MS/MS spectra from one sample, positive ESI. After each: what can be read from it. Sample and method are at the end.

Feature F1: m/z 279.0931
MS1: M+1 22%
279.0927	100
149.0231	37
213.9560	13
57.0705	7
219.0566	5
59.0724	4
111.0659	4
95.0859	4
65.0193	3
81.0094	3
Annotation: No annotation. Retention time: 1407 s. CE 30.

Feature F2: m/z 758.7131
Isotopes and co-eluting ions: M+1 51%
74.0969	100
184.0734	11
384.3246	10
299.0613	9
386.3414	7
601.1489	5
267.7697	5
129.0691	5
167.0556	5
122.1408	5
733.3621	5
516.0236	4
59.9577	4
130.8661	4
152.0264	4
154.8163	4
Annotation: Tentative formulas, best first: C46H97NO4P+, score 0.28. Retention time: 1408 s. CE 30.

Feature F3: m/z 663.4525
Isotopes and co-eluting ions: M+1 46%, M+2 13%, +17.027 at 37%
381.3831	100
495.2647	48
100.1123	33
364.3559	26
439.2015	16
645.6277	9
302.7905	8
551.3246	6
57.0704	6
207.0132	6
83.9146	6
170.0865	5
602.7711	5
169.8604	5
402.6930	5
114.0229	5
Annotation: Likely formula C42H63O4P ([M+H]+, ion C42H64O4P+). Retention time: 1404 s. CE 30.

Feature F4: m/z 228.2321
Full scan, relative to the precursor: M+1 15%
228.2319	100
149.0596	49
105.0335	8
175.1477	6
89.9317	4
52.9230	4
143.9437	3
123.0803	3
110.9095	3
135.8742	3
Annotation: No confident match or formula. Retention time: 1405 s. CE 30.

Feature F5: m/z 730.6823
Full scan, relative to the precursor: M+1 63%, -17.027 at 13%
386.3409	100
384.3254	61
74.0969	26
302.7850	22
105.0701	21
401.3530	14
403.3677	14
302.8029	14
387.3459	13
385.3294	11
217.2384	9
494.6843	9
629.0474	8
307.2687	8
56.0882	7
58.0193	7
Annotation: Tentative formulas, best first: C44H93NO4P+, score 0.14. Retention time: 1406 s. CE 30.

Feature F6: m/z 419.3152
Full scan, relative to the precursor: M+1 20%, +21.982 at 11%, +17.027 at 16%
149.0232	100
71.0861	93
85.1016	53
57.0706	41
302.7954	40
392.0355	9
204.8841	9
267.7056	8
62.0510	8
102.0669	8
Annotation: Likely formula C26H42O4 ([M+H]+, ion C26H43O4+). Class: Benzene and substituted derivatives. Confidence 0.95. Retention time: 1409 s. CE 30.
Ranked candidates for C26H42O4 [M+H]+: 30% Diisononyl phthalate, CC(C)CCCCCCOC(=O)c1ccccc1C(=O)OCCCCCCC(C)C; 5% Bis(3,5,5-trimethylhexyl) phthalate, CC(CCOC(=O)c1ccccc1C(=O)OCCC(C)CC(C)(C)C)CC(C)(C)C; 3% bis(2,4-dimethylheptyl) benzene-1,2-dicarboxylate, CCCC(C)CC(C)COC(=O)c1ccccc1C(=O)OCC(C)CC(C)CCC; 62% something else
Peak formulas, by exact mass: 149.0232 = C8H5O3+; 85.1016 = C6H13+; 71.0861 = C5H11+; 57.0706 = C4H9+

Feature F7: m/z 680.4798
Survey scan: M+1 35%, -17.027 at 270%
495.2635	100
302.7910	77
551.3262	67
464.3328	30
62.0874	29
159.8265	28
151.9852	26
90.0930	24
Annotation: Tentative composition C42H67NO4P+. Another ion of the same compound would help confirm this. Retention time: 1404 s. CE 30.

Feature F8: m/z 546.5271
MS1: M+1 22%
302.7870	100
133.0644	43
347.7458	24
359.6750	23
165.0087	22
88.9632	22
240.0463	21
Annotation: Reads as inorganic or metal-containing ion. Confidence 0.65. Retention time: 1405 s. CE 30.

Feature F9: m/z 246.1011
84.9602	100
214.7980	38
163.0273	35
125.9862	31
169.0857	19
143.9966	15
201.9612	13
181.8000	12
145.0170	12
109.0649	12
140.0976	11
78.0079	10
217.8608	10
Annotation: Probably not a sample metabolite as such: calcium adduct ion, CaC9H20NO4+. Confidence 0.51. Retention time: 1407 s. CE 30.

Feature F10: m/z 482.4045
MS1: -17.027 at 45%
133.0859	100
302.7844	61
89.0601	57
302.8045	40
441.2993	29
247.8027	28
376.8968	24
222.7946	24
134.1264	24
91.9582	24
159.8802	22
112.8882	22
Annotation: Unknown. Retention time: 1406 s. CE 30.

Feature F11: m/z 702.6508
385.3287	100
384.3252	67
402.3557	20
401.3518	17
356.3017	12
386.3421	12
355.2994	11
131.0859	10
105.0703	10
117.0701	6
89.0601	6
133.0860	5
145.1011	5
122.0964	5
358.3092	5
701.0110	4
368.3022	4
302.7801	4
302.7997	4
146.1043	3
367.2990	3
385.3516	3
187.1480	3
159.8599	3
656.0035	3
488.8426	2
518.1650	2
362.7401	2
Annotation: Unknown. The spectrum may be mixed. Retention time: 1408 s. CE 30.

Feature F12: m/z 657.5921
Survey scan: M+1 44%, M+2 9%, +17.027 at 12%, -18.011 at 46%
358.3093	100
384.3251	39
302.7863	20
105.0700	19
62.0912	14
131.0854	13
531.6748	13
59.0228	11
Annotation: Unknown. Retention time: 1406 s. CE 30.

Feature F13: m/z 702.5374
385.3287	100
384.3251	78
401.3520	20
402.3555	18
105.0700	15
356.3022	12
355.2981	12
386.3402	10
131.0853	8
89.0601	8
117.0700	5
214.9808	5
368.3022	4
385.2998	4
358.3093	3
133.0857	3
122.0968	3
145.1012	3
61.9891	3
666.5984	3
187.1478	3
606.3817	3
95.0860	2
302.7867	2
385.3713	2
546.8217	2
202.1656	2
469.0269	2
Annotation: Unassigned. The spectrum may be mixed. Retention time: 1406 s. CE 30.

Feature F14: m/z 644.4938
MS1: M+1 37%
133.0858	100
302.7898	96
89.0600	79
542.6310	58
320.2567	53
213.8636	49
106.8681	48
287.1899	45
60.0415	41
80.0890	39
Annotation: Tentative composition C32H70NO11+. Much of the strong signal is not assigned to this ion. Retention time: 1406 s. CE 30.

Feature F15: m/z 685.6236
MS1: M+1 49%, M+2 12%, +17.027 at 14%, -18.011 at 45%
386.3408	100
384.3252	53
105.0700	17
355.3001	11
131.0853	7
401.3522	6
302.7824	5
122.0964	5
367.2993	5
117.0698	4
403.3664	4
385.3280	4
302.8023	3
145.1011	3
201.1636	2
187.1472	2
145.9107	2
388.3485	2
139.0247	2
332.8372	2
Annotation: Tentative composition C44H81N2O3+. Retention time: 1407 s. CE 30.

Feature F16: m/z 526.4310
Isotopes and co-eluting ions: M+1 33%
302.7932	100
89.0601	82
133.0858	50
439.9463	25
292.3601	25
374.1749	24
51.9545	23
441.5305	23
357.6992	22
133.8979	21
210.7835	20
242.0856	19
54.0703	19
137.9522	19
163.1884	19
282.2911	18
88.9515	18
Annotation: Unassigned. Retention time: 1405 s. CE 30.

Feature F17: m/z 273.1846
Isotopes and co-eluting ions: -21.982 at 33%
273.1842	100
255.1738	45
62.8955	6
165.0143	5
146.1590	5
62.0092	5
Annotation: Tentative composition C18H25O2+. Retention time: 1405 s. CE 30.

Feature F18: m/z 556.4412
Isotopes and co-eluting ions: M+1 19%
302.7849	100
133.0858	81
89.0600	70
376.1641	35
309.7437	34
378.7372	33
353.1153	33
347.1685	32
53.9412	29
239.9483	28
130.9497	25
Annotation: Likely formula C28H58O9 ([M+NH4]+, ion C28H62NO9+). Much of the strong signal is not assigned to this ion. Retention time: 1405 s. CE 30.

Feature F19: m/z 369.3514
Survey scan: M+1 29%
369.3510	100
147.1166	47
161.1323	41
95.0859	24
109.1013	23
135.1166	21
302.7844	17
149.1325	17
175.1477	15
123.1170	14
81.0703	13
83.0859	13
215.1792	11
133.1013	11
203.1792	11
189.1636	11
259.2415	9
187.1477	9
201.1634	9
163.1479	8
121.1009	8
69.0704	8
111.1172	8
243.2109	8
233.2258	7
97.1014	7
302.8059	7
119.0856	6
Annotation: Tentatively 5-beta-cholestan-3-beta,6-beta-diol, CC(C)CCCC(C)C1CCC2C3CC(O)C4CC(O)CCC4(C)C3CCC12C or a related isomer (C27H48O2, [M+H-2H2O]+). Confidence 0.67. Retention time: 1408 s. CE 30.
Ranked candidates: 30% Cholesterol, CC(C)CCCC(C)C1CCC2C3CC=C4CC(O)CCC4(C)C3CCC12C as [M+H-H2O]+; 5% 5-beta-cholestan-3-beta,6-beta-diol, CC(C)CCCC(C)C1CCC2C3CC(O)C4CC(O)CCC4(C)C3CCC12C as [M+H-2H2O]+; 65% something else
Peak formulas, by exact mass: 369.3510 = precursor; 243.2109 = C18H27+; 215.1792 = C16H23+; 203.1792 = C15H23+; 201.1634 = C15H21+; 189.1636 = C14H21+; 187.1477 = C14H19+; 175.1477 = C13H19+; 163.1479 = C12H19+; 161.1323 = C12H17+; 149.1325 = C11H17+; 147.1166 = C11H15+; 135.1166 = C10H15+; 133.1013 = C10H13+; 123.1170 = C9H15+; 121.1009 = C9H13+; 119.0856 = C9H11+; 111.1172 = C8H15+; 109.1013 = C8H13+; 97.1014 = C7H13+; 95.0859 = C7H11+; 83.0859 = C6H11+; 81.0703 = C6H9+; 69.0704 = C5H9+

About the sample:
Instrument: Thermo Q Exactive HF-X Orbitrap
Run type: pooled QC
Method: data-dependent MS2, positive mode
This injection: chromatography: Reversed phase; Thermo Accucore C30 (150 x 2.1mm,2.6um); material: Hep3B Cells
Study: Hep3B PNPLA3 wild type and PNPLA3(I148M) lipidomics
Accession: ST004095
